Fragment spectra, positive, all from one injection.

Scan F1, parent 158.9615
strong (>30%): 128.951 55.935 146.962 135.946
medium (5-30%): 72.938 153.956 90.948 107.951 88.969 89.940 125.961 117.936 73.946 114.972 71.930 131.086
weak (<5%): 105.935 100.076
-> Reads as inorganic or metal-containing ion. Confidence 0.80. Eluted at 206 s.

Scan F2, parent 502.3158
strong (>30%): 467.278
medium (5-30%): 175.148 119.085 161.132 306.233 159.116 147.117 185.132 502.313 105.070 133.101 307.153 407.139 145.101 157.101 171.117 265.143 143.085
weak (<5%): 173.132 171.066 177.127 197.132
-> Best ion formula, uncertain: C29H44NO6+. Eluted at 221 s.

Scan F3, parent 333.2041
strong (>30%): 333.203 [C18H30NaO4+ precursor]
medium (5-30%): 93.070 [C7H9+] 98.984 301.178 [C17H26NaO3+ loss of CH4O] 81.071 [C6H9+] 245.151 [C14H22NaO2+ loss of C4H8O2] 109.065 [C7H9O+] 117.871
weak (<5%): 176.989 83.050 [C5H7O+] 219.139 [C14H19O2+] 107.086 [C8H11+] 121.065 [C8H9O+] 105.070 [C8H9+] 203.121 123.080 [C8H11O+] 145.021 109.102 [C8H13+] 95.086 [C7H11+] 88.951
-> Best ion formula, uncertain: C18H30NaO4+. Confidence 0.55. Eluted at 226 s.

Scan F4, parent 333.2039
strong (>30%): 301.178 [C17H26NaO3+ loss of CH4O] 333.204 [C18H30NaO4+ precursor]
medium (5-30%): 177.089 [C9H14NaO2+]
weak (<5%): 315.194 [C18H28NaO3+ loss of H2O] 163.073 [C8H12NaO2+] 93.071 [C7H9+] 243.136 261.145 80.024
-> Best ion formula, uncertain: C18H30NaO4+. Confidence 0.73. Eluted at 208 s.
Chance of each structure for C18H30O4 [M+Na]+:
- CC=C(C)C=CCCCC1(OC)CC(C)C(CC(C)=O)OO1 (in silico) 14%
- CCC=C(C)C=CCCCC1(OC)CCC(C(C)C=O)OO1 (in silico) 3%
- other 83%

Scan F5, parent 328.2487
strong (>30%): 98.985 125.096 [C8H13O+] 107.086 [C8H11+] 143.107 [C8H15O2+] 71.050 [C4H7O+] 93.070 [C7H9+]
medium (5-30%): 85.065 [C5H9O+] 97.102 [C7H13+] 81.071 [C6H9+] 59.050 [C3H7O+] 133.101 [C10H13+] 55.055 [C4H7+] 67.055 [C5H7+] 174.993 119.086 [C9H11+] 83.050 [C5H7O+] 105.071 [C8H9+] 69.034 [C4H5O+] 95.086 [C7H11+] 121.101 [C9H13+] 111.080 [C7H11O+] 83.086 [C6H11+]
-> C18H34NO4+; most likely C18H30O4 as [M+NH4]+. No structure assigned. Confidence 0.86. Eluted at 215 s.

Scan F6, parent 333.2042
strong (>30%): 333.203 [C18H30NaO4+ precursor]
medium (5-30%): 98.984 93.070 [C7H9+] 131.085 [C10H11+]
weak (<5%): 245.150 107.086 [C8H11+] 315.193 [C18H28NaO3+ loss of H2O] 95.086 [C7H11+] 123.042 [C5H8NaO2+] 91.054 [C7H7+] 145.101 [C11H13+] 119.085 [C9H11+] 81.071 [C6H9+]
-> Best ion formula, uncertain: C18H30NaO4+. Confidence 0.68. Eluted at 221 s.

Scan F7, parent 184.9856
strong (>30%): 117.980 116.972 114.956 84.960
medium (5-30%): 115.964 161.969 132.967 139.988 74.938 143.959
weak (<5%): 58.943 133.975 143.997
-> Reads as inorganic or metal-containing ion. Confidence 0.80. Eluted at 241 s.

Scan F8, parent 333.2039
strong (>30%): 333.204 [C18H30NaO4+ precursor] 301.178 [C17H26NaO3+ loss of CH4O]
medium (5-30%): 243.136 [C14H20NaO2+ loss of C4H10O2] 315.193
weak (<5%): 217.120 [C12H18NaO2+] 93.070 [C7H9+] 164.081 80.024 301.211 81.070 [C6H9+] 245.151 95.086 [C7H11+] 105.070 [C8H9+] 257.153 135.081 181.083 123.081 275.162 107.086 133.101
-> Best ion formula, uncertain: C18H30NaO4+. Confidence 0.56. Eluted at 206 s.

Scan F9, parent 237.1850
strong (>30%): 237.185 [C15H25O2+ precursor] 219.174 [C15H23O+ loss of H2O] 213.923 133.101 [C10H13+]
medium (5-30%): 183.912 55.935 201.922 201.164 [C15H21+ loss of 2 H2O] 93.070 [C7H9+] 105.070 [C8H9+] 159.117 [C12H15+ loss of C3H10O2] 81.071 [C6H9+] 119.086 [C9H11+] 203.939 95.086 [C7H11+] 109.101 [C8H13+] 161.133 [C12H17+ loss of C3H8O2] 145.101 107.086 [C8H11+] 71.050 [C4H7O+] 121.102 [C9H13+] 109.065 [C7H9O+]
-> C15H25O2+; most likely C15H24O2 as [M+H]+. No structure assigned. Confidence 0.70. Eluted at 232 s.

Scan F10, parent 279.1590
strong (>30%): 173.133 [C13H17+] 247.133 [C15H19O3+ loss of CH4O] 219.138 [C14H19O2+ loss of C2H4O2] 201.128 [C14H17O+ loss of C2H6O3] 279.159 [C16H23O4+ precursor]
medium (5-30%): 233.154 [C15H21O2+ loss of CH2O2] 119.086 [C9H11+] 131.086 [C10H11+] 229.122 [C15H17O2+ loss of CH6O2] 163.075 [C10H11O2+] 133.101 [C10H13+] 69.071 [C5H9+] 105.070 [C8H9+] 93.071 [C7H9+] 95.086 [C7H11+] 151.076 [C9H11O2+] 265.143 109.102 [C8H13+] 149.060 [C9H9O2+] 107.086 [C8H11+] 159.118 [C12H15+] 81.071 [C6H9+]
-> Ion formula C16H23O4+; adduct and structure open. This scan alone may not settle the call. Confidence 0.97. Eluted at 201 s.

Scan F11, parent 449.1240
strong (>30%): 449.124 [C25H21O8+ precursor] 337.072 [C19H13O6+] 407.075
medium (5-30%): 379.118 [C22H19O6+ loss of C3H2O2]
weak (<5%): 78.890 67.920
-> Best ion formula, uncertain: C25H21O8+. Possibly formed in the source. Confidence 0.86. Eluted at 236 s.

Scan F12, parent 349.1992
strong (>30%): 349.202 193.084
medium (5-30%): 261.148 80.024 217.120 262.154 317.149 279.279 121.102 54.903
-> By mass alone: 121.102 C9H13+, 80.024 C3H2N3+. Eluted at 205 s.

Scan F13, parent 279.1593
strong (>30%): 173.133 [C13H17+] 247.133 [C15H19O3+ loss of CH4O] 219.138 [C14H19O2+ loss of C2H4O2] 201.128 [C14H17O+ loss of C2H6O3] 131.086 [C10H11+] 279.159 [C16H23O4+ precursor]
medium (5-30%): 233.154 [C15H21O2+ loss of CH2O2] 105.070 [C8H9+] 119.086 [C9H11+] 69.071 [C5H9+] 133.101 [C10H13+] 251.165 [C15H23O3+ loss of CO] 229.122 163.076 [C10H11O2+] 93.070 [C7H9+] 83.086 [C6H11+] 107.086 [C8H11+] 95.086 [C7H11+] 265.143 81.071 [C6H9+] 159.081 [C11H11O+] 261.148
-> Best ion formula, uncertain: C16H23O4+. The call may need more than this one scan. Confidence 0.53. Eluted at 223 s.

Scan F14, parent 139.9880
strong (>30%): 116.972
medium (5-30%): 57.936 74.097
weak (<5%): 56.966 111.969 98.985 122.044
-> Reads as inorganic or metal-containing ion. Confidence 0.80. Eluted at 241 s.

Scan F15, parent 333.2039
strong (>30%): 333.204 [C18H30NaO4+ precursor] 245.151 [C14H22NaO2+ loss of C4H8O2] 98.985
medium (5-30%): 315.194 [C18H28NaO3+ loss of H2O] 176.990 93.070 [C7H9+] 233.152 [C13H22NaO2+]
weak (<5%): 147.078
-> Best ion formula, uncertain: C18H30NaO4+. Confidence 0.74. Eluted at 213 s.

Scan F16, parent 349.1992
strong (>30%): 217.120 [C12H18NaO2+] 349.200 [C18H30NaO5+ precursor]
medium (5-30%): 261.146 315.193 317.173 [C17H26NaO4+ loss of CH4O]
weak (<5%): 193.084 [C9H14NaO3+] 249.111 299.196 191.105 331.190
-> C18H30NaO5+; most likely C18H30O5 as [M+Na]+. No structure assigned. Confidence 0.73. Eluted at 202 s.

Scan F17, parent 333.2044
strong (>30%): 333.204 [C18H30NaO4+ precursor] 245.151 [C14H22NaO2+ loss of C4H8O2]
weak (<5%): 98.985 315.194 [C18H28NaO3+ loss of H2O] 81.071 [C6H9+] 298.172 129.960 133.100 196.064 279.122 76.912 111.126 65.893 63.947 223.199 55.049
-> Best ion formula, uncertain: C18H30NaO4+. This scan alone may not settle the call. Confidence 0.71. Eluted at 219 s.

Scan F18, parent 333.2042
strong (>30%): 333.204 [C18H30NaO4+ precursor]
medium (5-30%): 177.089 [C9H14NaO2+] 315.195 [C18H28NaO3+ loss of H2O] 259.167 [C15H24NaO2+ loss of C3H6O2] 217.121 [C12H18NaO2+] 95.086 [C7H11+] 93.071 [C7H9+] 301.176
weak (<5%): 245.151 81.071 [C6H9+] 145.101 [C11H13+] 147.117 [C11H15+] 109.102 [C8H13+] 315.228 109.066 [C7H9O+] 135.080 [C9H11O+] 189.127 [C13H17O+] 105.070 [C8H9+] 159.118 [C12H15+] 91.055 [C7H7+] 107.086 [C8H11+] 159.864
-> Best ion formula, uncertain: C18H30NaO4+. Confidence 0.66. Eluted at 199 s.

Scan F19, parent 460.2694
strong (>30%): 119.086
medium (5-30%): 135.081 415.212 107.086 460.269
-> Formula candidates: C26H38NO6+, score 0.83. Assuming C26H38NO6+: fragments: 415.212 C24H31O6+, 135.081 C9H11O+, 119.086 C9H11+, 107.086 C8H11+. Precursor loses C2H7N to 415.212. Eluted at 231 s.

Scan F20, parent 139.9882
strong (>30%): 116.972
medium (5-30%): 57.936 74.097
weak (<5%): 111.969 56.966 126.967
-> Reads as inorganic or metal-containing ion. This scan alone may not settle the call. Confidence 0.77. Eluted at 236 s.

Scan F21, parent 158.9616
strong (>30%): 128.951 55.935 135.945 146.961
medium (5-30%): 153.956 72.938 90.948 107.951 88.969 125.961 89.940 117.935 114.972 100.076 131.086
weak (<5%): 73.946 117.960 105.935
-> Reads as inorganic or metal-containing ion. Confidence 0.80. Eluted at 221 s.

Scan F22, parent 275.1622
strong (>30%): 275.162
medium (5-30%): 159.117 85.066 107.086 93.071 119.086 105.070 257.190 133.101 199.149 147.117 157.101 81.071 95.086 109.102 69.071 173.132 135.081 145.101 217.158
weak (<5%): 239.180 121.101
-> By mass alone: 147.117 C11H15+, 135.081 C9H11O+, 133.101 C10H13+, 121.101 C9H13+, 119.086 C9H11+, 109.102 C8H13+, 107.086 C8H11+, 105.070 C8H9+, 95.086 C7H11+, 93.071 C7H9+, 85.066 C5H9O+, 81.071 C6H9+, 69.071 C5H9+. Eluted at 203 s.

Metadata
Species: Croton thorelii
Instrument: Q Exactive
Study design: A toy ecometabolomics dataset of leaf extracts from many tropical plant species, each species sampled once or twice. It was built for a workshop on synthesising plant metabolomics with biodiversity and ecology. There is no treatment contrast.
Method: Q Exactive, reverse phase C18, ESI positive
Extract: ethyl acetate (100%)
Material: leaves
Data set: sdiv ecometabolomics toydataset
Accession: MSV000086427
